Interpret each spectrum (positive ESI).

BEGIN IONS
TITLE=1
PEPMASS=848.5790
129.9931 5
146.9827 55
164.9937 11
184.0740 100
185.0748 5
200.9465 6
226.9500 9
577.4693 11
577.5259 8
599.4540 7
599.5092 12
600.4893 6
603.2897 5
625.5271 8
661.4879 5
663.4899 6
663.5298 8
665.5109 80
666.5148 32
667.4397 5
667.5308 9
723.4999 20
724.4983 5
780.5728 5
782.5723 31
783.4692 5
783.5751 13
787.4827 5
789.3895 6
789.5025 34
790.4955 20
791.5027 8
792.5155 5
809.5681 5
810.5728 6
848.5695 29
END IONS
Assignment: A weak lead: PC 40:7;O, C48H82NO9P, [M+H]+. It comes off at 8.8 min.
Peak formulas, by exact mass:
146.9827: C4H4O4P+
164.9937: C4H6O5P+
577.5259: C34H74O4P+
723.4999: C41H72O8P+
782.5723: C44H81NO8P+ loss of C4H2O
789.5025: C45H74O9P+ loss of C3H9N
790.4955: C44H73NO9P+ loss of C4H10
792.5155: C44H75NO9P+ loss of C4H8
809.5681: C46H82O9P+ loss of C2HN
848.5695: C48H83NO9P+ (precursor)

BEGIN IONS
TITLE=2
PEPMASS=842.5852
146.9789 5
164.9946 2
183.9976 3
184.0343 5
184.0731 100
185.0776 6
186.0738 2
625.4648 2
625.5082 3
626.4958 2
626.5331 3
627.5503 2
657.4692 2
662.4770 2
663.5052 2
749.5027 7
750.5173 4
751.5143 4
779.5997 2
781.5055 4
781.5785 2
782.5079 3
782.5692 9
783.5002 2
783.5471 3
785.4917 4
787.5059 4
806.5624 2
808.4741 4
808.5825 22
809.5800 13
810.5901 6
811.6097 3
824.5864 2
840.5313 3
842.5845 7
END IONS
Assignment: Ion formula probably C46H85NO10P+. A better scan would help confirm this. It comes off at 8.5 min.
Peak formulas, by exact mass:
782.5692: C44H81NO8P+ loss of C2H4O2
842.5845: C46H85NO10P+ (precursor)

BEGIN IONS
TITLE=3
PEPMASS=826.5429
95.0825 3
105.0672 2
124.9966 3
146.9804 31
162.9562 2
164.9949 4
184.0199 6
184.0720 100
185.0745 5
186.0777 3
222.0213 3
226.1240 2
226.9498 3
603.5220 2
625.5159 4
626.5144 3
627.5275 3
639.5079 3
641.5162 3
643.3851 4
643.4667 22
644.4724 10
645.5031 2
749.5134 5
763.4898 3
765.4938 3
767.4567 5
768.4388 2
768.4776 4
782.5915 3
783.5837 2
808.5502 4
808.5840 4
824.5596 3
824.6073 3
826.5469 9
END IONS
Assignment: A weak lead: PC 40:9;O, C48H78NO9P, [M+H-H2O]+. A better scan would help confirm this. It comes off at 8.6 min.
Peak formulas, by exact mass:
164.9949: C4H6O5P+
749.5134: C43H74O8P+ loss of C5H3N
767.4567: C45H68O8P+ loss of C3H9N

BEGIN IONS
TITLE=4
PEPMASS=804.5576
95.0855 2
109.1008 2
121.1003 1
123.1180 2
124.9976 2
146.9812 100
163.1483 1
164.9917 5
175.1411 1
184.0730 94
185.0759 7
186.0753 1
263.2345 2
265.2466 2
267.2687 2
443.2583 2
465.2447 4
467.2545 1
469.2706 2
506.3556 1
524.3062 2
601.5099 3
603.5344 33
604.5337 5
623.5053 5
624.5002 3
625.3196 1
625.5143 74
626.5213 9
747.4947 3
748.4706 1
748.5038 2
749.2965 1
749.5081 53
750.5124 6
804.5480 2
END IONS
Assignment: Ion formula probably C44H80NNaO8P+. Likely class: Glycerophospholipids. It comes off at 8.6 min.
Peak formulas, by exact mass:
146.9812: C2H5NaO4P+
164.9917: C2H7NaO5P+
804.5480: C44H80NNaO8P+ (precursor)

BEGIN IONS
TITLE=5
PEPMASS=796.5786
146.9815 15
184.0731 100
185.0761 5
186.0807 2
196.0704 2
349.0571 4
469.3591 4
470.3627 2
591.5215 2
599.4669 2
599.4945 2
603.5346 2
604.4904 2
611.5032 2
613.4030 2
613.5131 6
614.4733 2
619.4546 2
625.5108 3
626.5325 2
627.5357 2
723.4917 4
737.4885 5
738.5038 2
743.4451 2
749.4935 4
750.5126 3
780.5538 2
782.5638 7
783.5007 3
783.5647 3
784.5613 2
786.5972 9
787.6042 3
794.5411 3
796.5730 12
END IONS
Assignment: Ion formula probably C45H83NO8P+. It comes off at 8.8 min.
Peak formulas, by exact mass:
469.3591: C24H54O6P+
782.5638: C44H81NO8P+ loss of CH2

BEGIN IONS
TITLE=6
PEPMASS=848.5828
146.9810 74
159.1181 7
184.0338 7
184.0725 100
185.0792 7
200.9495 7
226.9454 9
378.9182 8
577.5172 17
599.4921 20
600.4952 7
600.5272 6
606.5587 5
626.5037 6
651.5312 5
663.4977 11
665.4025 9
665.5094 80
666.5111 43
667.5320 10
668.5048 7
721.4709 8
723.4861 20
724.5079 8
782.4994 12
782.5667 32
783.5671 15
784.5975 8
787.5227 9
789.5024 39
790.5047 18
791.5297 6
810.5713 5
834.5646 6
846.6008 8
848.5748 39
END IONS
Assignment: A weak lead: PC 40:7;O, C48H82NO9P, [M+H]+. A better scan would help confirm this. It comes off at 8.7 min.
Peak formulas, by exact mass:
159.1181: C12H15+
185.0792: C9H13O4+
577.5172: C37H69O4+
721.4709: C41H70O8P+
723.4861: C41H72O8P+
782.5667: C44H81NO8P+ loss of C4H2O
787.5227: C46H76O8P+ loss of C2H7NO
789.5024: C45H74O9P+ loss of C3H9N
834.5646: C47H81NO9P+ loss of CH2
848.5748: C48H83NO9P+ (precursor)

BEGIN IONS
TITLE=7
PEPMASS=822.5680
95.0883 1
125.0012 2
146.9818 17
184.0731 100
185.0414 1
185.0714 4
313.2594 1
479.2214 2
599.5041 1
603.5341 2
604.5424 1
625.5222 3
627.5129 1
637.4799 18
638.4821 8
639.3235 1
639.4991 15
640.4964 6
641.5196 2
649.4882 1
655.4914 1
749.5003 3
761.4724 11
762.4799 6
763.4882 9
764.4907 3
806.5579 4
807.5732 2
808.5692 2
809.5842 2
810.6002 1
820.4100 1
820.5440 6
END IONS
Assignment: A weak lead: PC 38:6;O, C46H80NO9P, [M+H]+. It comes off at 8.4 min.
Peak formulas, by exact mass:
763.4882: C43H72O9P+ loss of C3H9N

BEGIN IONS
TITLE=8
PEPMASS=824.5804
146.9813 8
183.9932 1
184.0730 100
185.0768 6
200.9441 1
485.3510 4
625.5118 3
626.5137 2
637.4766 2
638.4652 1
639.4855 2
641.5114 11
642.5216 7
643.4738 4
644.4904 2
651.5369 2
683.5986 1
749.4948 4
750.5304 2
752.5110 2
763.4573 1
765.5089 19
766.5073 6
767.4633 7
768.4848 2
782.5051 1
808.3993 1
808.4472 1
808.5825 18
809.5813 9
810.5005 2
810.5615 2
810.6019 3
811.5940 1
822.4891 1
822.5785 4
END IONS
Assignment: Probably PC 38:5;O, C46H82NO9P, as [M+H]+. It comes off at 8.8 min.
Peak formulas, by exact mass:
765.5089: C43H74O9P+ loss of C3H9N
766.5073: C42H73NO9P+ loss of C4H10

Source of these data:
Source given for the study: animalia
Acquired on: maXis
Preparation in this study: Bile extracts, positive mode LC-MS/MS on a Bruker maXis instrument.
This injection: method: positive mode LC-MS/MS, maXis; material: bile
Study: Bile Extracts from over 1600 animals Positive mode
Tags: Bile Acids, Animals, Bile Salts
Repository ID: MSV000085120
